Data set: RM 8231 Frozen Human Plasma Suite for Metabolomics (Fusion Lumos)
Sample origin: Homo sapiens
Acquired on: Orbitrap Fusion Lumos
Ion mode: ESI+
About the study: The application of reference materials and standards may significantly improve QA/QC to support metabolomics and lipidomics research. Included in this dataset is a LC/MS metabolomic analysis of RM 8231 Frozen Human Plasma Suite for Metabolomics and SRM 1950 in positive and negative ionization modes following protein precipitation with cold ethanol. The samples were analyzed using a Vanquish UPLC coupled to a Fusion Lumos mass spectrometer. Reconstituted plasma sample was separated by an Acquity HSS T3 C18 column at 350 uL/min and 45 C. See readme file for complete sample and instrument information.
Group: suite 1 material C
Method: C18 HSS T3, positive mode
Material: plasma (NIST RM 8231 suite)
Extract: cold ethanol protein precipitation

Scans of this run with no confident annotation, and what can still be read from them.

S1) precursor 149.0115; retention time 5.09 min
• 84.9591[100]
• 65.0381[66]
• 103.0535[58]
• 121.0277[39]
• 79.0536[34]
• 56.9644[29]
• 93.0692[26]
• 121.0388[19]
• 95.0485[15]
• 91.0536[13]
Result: No annotation.

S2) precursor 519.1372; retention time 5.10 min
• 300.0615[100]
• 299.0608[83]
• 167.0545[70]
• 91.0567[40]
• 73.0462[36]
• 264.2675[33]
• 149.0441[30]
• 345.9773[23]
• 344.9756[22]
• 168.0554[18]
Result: No confident match or formula.

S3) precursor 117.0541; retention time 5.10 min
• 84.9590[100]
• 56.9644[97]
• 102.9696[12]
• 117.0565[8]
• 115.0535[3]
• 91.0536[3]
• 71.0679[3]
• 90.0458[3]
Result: Ion formula probably C5H9O3+. This spectrum alone may not be enough to confirm it. Much of the strong signal is not assigned to this ion.
